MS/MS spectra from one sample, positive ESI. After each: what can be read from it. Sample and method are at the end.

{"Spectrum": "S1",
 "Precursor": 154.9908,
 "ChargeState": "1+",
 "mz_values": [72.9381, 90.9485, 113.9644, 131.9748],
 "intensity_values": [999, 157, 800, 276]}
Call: Likely inorganic or metal-containing ion. Elutes at 16.4 min.

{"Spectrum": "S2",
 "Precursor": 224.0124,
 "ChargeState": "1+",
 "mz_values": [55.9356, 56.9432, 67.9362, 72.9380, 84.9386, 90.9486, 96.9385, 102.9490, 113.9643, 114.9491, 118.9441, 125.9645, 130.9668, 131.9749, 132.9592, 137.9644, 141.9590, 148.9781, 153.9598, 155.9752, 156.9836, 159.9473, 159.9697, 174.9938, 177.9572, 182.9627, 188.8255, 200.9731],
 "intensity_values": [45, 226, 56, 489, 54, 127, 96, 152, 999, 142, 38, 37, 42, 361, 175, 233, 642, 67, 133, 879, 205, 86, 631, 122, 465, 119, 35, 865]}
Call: Likely inorganic or metal-containing ion. Elutes at 16.4 min.

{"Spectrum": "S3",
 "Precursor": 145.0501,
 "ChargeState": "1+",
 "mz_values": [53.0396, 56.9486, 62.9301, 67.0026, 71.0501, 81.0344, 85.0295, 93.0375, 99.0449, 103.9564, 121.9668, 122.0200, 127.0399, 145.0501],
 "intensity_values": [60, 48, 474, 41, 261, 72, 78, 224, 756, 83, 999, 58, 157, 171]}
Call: Tentative composition C6H9O4+. A better scan would help confirm this. Much of the strong signal is not assigned to this ion. Elutes at 16.4 min.

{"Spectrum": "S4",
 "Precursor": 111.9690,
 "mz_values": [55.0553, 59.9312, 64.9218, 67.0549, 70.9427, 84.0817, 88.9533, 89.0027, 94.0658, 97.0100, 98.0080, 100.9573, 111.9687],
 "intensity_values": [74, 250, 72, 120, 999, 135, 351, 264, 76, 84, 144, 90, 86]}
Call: Likely inorganic or metal-containing ion. A better scan would help confirm this. Elutes at 16.4 min.

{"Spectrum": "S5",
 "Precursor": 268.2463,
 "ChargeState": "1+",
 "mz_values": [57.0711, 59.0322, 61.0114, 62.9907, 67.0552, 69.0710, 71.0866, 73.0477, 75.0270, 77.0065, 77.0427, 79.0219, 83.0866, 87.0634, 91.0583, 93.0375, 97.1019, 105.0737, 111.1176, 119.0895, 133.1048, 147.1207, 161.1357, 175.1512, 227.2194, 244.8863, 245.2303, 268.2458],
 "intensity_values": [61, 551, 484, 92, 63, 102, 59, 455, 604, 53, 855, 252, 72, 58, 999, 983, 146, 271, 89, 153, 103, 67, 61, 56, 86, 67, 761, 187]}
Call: Small ions: 67.0552 C5H7+. Elutes at 16.4 min.

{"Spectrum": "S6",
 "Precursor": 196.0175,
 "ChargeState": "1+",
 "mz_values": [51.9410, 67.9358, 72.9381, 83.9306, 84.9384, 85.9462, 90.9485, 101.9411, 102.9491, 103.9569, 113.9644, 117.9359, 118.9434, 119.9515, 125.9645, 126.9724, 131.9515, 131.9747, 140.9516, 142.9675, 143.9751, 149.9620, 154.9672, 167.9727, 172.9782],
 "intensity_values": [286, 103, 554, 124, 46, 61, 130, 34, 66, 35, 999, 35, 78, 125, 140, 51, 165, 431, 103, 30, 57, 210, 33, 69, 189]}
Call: Likely inorganic or metal-containing ion. Elutes at 16.4 min.

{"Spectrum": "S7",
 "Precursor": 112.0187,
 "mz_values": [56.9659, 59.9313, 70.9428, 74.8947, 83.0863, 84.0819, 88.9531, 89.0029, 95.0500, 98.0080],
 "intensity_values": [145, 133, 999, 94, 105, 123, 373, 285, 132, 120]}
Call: Likely inorganic or metal-containing ion. A better scan would help confirm this. Elutes at 16.4 min.

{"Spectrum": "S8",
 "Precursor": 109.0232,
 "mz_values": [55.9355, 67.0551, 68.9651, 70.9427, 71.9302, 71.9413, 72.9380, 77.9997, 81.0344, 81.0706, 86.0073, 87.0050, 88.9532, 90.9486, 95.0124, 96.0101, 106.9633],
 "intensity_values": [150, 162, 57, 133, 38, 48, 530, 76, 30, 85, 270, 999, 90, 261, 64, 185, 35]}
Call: No confident match or formula. Elutes at 16.4 min.

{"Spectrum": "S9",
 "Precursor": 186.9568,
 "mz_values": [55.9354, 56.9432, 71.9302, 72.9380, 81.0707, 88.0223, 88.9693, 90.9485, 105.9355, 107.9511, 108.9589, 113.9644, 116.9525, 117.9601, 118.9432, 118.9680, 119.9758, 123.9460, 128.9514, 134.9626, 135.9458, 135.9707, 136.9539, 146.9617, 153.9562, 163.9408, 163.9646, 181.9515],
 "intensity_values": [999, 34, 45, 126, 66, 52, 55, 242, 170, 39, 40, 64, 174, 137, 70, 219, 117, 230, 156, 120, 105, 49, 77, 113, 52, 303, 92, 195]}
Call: Likely inorganic or metal-containing ion. Elutes at 16.4 min.

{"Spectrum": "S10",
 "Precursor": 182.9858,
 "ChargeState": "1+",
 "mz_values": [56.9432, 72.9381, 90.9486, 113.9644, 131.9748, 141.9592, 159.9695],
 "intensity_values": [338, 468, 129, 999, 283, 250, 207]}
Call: Likely inorganic or metal-containing ion. Elutes at 16.4 min.

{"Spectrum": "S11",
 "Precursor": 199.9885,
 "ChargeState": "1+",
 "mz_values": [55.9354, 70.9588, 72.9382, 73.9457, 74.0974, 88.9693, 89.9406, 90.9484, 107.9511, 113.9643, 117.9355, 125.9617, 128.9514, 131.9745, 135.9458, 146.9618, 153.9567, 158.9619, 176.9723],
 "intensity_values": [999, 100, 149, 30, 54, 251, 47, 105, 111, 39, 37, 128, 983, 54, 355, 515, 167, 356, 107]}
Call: Likely inorganic or metal-containing ion. Elutes at 16.4 min.

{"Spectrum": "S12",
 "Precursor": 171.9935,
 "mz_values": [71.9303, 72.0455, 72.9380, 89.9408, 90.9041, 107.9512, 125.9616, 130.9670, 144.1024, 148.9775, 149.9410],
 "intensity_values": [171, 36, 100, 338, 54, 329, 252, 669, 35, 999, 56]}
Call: Likely inorganic or metal-containing ion. Elutes at 16.4 min.

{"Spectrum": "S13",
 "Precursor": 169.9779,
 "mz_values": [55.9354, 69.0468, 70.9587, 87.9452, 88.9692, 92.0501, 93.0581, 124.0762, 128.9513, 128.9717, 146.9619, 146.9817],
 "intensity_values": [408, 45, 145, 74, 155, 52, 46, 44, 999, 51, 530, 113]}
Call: Likely inorganic or metal-containing ion. Elutes at 16.4 min.

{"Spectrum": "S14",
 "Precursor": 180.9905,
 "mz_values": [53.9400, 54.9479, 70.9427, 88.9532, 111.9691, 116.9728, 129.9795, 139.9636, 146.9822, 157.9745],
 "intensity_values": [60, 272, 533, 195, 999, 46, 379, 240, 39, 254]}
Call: Likely inorganic or metal-containing ion. Elutes at 16.4 min.

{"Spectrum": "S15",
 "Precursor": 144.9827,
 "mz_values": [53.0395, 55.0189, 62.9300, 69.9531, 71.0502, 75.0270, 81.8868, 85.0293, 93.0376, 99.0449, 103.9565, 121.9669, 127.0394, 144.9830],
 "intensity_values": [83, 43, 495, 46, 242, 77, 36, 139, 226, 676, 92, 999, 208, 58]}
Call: Unassigned. Elutes at 16.4 min.

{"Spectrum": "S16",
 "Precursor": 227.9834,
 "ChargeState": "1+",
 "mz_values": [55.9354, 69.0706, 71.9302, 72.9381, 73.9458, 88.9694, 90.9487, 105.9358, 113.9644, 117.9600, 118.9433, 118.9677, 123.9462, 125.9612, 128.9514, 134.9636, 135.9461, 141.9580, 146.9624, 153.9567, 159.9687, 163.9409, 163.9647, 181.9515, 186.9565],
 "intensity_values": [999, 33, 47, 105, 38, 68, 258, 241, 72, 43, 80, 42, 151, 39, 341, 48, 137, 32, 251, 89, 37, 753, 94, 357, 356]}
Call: Likely inorganic or metal-containing ion. Elutes at 16.5 min.

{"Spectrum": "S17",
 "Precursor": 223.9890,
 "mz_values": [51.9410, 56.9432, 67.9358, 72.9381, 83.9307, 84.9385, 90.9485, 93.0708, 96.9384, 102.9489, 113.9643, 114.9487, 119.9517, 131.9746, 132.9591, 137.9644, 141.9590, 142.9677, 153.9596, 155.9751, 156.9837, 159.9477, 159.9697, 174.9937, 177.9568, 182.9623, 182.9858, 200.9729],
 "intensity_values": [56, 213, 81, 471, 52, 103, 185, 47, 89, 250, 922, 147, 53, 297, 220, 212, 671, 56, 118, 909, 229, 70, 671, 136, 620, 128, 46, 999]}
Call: Likely inorganic or metal-containing ion. Elutes at 16.5 min.

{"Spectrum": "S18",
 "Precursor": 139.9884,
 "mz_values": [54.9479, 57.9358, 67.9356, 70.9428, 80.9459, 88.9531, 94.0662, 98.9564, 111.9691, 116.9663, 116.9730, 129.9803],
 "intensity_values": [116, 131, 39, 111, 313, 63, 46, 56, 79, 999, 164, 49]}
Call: Likely inorganic or metal-containing ion. Elutes at 16.5 min.

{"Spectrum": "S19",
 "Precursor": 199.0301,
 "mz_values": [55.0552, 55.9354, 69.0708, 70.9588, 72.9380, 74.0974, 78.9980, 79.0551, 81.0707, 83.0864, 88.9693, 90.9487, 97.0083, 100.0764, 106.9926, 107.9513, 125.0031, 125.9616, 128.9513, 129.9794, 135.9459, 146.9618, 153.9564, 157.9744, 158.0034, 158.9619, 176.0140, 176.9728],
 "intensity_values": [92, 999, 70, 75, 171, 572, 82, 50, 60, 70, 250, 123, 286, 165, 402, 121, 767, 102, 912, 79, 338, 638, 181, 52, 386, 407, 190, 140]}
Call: Likely inorganic or metal-containing ion. Elutes at 16.5 min.

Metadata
Species: Mus musculus domesticus
Mass spectrometer: Q Exactive
Study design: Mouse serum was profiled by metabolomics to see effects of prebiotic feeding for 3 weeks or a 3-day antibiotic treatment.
This injection: material: serum
Title: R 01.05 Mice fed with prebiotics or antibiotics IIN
Keywords: Mice serum, antibiotics, prebiotics
MassIVE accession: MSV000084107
